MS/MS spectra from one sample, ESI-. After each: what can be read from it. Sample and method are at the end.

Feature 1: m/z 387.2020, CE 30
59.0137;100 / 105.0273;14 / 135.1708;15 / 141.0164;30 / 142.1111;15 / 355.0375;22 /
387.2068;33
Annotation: The ion is C19H31O8-. This scan alone may not settle the call. The spectrum may be mixed. Elutes at 61 s.
Assigned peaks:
- 59.0137: C2H3O2-
- 387.2068: C19H31O8- precursor

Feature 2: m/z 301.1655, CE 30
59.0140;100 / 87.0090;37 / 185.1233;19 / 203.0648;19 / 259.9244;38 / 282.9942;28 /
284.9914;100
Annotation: Ion formula probably C15H25O6-. The spectrum may be mixed. Elutes at 62 s.

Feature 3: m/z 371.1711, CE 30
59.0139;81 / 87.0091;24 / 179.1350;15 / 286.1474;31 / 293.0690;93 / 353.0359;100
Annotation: Ion formula probably C18H27O8-. Another ion of the same compound would help confirm this. Much of the strong signal is not assigned to this ion. The spectrum may be mixed. Elutes at 62 s.

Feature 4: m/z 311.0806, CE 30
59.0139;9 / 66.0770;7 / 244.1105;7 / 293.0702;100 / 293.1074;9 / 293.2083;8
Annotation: Losses from the precursor: H2O to 293.0702. No confident formula. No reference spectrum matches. The spectrum may be mixed. Elutes at 62 s.

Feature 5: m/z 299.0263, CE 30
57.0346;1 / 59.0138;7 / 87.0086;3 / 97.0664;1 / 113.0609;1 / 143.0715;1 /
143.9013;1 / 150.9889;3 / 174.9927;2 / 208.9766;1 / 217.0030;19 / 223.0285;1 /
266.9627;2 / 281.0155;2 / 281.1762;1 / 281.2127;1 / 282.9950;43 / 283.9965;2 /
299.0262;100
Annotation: No confident formula. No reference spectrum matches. Elutes at 62 s.

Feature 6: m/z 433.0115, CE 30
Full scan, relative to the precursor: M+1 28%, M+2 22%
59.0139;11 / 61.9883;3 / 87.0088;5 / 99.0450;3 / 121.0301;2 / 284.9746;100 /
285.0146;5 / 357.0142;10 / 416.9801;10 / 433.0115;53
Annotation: No confident formula. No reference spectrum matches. Elutes at 62 s.

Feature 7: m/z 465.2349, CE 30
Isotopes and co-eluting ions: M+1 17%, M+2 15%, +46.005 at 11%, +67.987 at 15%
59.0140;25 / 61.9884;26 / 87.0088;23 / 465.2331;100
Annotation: Ion formula probably C21H37O11-. Another ion of the same compound would help confirm this. Elutes at 63 s.
Assigned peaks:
- 59.0140: C2H3O2-
- 87.0088: C3H3O3-
- 465.2331: C21H37O11- precursor

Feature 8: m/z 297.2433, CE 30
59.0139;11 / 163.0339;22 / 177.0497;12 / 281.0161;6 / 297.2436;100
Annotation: Ion formula probably C18H33O3-. The spectrum may be mixed. Elutes at 63 s.

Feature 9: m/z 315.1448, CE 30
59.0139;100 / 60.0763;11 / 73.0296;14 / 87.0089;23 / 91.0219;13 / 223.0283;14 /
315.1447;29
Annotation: The ion is C15H23O7-. This scan alone may not settle the call. The spectrum may be mixed. Elutes at 63 s.
Assigned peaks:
- 59.0139: C2H3O2-
- 73.0296: C3H5O2-
- 87.0089: C3H3O3-
- 315.1447: C15H23O7- precursor

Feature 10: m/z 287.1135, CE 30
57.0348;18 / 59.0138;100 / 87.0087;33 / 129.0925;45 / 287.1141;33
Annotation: Ion formula probably C13H19O7-. This scan alone may not settle the call. The spectrum may be mixed. Elutes at 63 s.
Assigned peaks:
- 57.0348: C3H5O-
- 59.0138: C2H3O2-
- 87.0087: C3H3O3-
- 129.0925: C7H13O2-
- 287.1141: C13H19O7- precursor

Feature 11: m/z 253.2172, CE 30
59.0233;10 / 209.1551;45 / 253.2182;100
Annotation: The ion is C16H29O2-. This scan alone may not settle the call. The spectrum may be mixed. Elutes at 63 s.
Assigned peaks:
- 209.1551: C13H21O2-
- 253.2182: C16H29O2- precursor

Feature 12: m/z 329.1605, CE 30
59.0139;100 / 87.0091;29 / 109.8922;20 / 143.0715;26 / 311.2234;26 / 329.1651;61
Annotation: Ranked ion formulas (unconfirmed): C16H25O7- 0.56. Under C16H25O7-: main product ions: 143.0715 C7H11O3-, 87.0091 C3H3O3-, 59.0139 C2H3O2-. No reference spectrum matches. The spectrum may be mixed. Elutes at 63 s.

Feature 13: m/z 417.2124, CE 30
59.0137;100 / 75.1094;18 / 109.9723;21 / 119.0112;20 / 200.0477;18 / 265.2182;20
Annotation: The ion is C20H33O9-. This scan alone may not settle the call. The spectrum may be mixed. Elutes at 63 s.
Assigned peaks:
- 59.0137: C2H3O2-
- 200.0477: C12H8O3-•
- 265.2182: C17H29O2-

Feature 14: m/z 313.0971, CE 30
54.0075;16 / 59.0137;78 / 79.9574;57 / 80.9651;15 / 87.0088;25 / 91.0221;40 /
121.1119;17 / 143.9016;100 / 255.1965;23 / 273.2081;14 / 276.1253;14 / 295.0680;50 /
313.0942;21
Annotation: No confident formula. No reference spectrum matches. The spectrum may be mixed. Elutes at 63 s.

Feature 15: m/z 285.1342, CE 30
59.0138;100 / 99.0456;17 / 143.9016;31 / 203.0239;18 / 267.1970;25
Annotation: Ion formula probably C14H21O6-. The spectrum may be mixed. Elutes at 63 s.
Assigned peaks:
- 59.0138: C2H3O2-
- 99.0456: C5H7O2-

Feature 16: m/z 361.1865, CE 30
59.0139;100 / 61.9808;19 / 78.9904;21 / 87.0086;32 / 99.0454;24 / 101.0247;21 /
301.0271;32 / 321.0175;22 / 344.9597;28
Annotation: Ion formula probably C17H29O8-. The spectrum may be mixed. Elutes at 63 s.
Assigned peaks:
- 59.0139: C2H3O2-
- 87.0086: C3H3O3-
- 99.0454: C5H7O2-
- 101.0247: C4H5O3-

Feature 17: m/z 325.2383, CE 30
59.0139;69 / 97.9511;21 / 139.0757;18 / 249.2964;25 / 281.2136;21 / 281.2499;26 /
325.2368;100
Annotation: Ion formula probably C19H33O4-. This scan alone may not settle the call. The spectrum may be mixed. Elutes at 63 s.

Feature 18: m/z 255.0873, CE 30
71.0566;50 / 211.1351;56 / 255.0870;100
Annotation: The ion is C12H15O6-. This scan alone may not settle the call. The spectrum may be mixed. Elutes at 63 s.

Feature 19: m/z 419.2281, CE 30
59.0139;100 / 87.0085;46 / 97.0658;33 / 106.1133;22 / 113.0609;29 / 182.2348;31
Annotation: Ion formula probably C20H35O9-. The spectrum may be mixed. Elutes at 63 s.
Assigned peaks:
- 59.0139: C2H3O2-
- 87.0085: C3H3O3-
- 97.0658: C6H9O-
- 113.0609: C6H9O2-

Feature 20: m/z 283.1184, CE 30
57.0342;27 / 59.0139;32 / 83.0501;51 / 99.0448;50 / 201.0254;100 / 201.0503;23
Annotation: Ion formula probably C14H19O6-. This scan alone may not settle the call. The spectrum may be mixed. Elutes at 63 s.
Assigned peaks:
- 57.0342: C3H5O-
- 59.0139: C2H3O2-
- 83.0501: C5H7O-
- 99.0448: C5H7O2-

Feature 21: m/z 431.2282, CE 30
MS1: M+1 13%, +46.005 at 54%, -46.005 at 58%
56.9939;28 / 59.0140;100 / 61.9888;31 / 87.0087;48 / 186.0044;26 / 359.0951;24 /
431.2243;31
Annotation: The ion is C21H35O9-. This scan alone may not settle the call. Elutes at 63 s.
Assigned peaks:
- 59.0140: C2H3O2-
- 87.0087: C3H3O3-
- 431.2243: C21H35O9- precursor

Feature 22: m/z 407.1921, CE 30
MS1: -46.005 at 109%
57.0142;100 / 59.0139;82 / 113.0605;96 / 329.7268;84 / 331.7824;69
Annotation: Ion formula probably C18H31O10-. This scan alone may not settle the call. Much of the strong signal is not assigned to this ion. Elutes at 63 s.

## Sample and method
Organism: Caenorhabditis elegans
MS platform: Thermo Orbitrap ID-X Tribrid
Medium: NGM plates with OP50, 51 mM NaCl
Material: whole worms (day 1 adults)
Time: day 1 adult
Method: negative mode lipidomics, C18
Genotype: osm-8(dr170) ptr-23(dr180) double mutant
Sample: sample source: C.Elegans tissue
Dataset: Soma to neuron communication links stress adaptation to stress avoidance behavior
